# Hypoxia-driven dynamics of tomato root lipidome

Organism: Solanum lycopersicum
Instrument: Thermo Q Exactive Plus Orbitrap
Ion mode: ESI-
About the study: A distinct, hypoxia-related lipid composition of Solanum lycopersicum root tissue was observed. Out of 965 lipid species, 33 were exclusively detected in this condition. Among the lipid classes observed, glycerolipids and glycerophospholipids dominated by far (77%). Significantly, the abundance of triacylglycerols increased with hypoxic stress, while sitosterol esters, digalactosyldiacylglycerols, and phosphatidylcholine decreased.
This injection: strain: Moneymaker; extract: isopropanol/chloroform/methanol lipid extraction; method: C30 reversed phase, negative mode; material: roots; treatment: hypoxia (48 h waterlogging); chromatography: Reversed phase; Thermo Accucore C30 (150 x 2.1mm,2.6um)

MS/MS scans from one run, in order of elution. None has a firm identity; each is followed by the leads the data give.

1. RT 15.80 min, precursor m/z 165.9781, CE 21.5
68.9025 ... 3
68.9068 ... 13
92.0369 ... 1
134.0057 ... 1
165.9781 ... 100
Reads as inorganic or metal-containing ion.

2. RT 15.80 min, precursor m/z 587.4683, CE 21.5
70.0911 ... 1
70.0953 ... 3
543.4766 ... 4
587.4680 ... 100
Ion formula probably C37H63O5-.

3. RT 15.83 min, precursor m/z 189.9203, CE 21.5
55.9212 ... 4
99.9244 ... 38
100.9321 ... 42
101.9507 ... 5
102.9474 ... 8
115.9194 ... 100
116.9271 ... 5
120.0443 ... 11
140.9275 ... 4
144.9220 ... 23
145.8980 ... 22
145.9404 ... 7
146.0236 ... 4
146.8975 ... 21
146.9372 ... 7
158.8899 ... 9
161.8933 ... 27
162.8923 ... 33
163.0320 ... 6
Reads as inorganic or metal-containing ion.

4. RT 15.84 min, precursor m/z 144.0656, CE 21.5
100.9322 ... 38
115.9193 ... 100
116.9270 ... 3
Reads as inorganic or metal-containing ion.

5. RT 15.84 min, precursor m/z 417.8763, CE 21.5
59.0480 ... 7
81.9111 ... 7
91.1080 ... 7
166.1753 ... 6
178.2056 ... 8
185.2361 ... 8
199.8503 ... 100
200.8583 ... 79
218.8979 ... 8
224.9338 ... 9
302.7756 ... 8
Reads as inorganic or metal-containing ion. This scan alone may not settle the call.

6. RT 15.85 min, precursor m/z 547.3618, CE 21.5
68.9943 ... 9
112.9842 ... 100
Ion formula probably C30H50F3O5-. This ion alone may not settle the call.

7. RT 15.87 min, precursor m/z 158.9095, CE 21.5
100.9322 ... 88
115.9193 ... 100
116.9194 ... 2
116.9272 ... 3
Reads as inorganic or metal-containing ion. The spectrum may be mixed.

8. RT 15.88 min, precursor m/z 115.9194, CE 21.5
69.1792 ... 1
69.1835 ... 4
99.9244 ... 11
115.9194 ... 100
Reads as inorganic or metal-containing ion. This scan alone may not settle the call.

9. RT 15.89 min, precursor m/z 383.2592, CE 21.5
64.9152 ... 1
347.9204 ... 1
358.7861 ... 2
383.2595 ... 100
Ion formula probably C25H35O3-.

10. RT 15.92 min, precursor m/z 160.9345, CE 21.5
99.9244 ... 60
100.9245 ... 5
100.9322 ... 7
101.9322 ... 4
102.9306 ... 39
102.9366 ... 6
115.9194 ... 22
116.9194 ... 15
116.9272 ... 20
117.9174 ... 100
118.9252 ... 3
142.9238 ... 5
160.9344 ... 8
Reads as inorganic or metal-containing ion. The spectrum may be mixed.

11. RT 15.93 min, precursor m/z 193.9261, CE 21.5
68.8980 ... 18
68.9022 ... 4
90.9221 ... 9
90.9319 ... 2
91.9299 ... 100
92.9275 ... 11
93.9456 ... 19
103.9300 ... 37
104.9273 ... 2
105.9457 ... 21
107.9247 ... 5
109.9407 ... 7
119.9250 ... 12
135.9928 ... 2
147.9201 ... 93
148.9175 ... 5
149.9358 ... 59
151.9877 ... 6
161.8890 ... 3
Reads as inorganic or metal-containing ion.

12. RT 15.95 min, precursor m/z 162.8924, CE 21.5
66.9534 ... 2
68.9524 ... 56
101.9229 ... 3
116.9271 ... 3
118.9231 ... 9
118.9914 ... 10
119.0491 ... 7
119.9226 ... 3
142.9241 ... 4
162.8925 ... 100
Reads as inorganic or metal-containing ion. The spectrum may be mixed.

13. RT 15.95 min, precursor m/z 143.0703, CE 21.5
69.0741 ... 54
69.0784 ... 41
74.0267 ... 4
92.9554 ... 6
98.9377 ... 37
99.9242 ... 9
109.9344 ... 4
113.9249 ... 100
Reads as inorganic or metal-containing ion. This scan alone may not settle the call. The spectrum may be mixed.

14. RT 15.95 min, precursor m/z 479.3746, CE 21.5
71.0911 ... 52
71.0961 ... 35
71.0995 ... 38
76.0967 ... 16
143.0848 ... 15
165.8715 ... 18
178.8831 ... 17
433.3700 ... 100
Ion formula probably C29H51O5-. Much of the strong signal is not assigned to this ion.

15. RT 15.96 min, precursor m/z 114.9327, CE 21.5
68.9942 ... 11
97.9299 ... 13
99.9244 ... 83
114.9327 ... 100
Reads as inorganic or metal-containing ion. This scan alone may not settle the call.
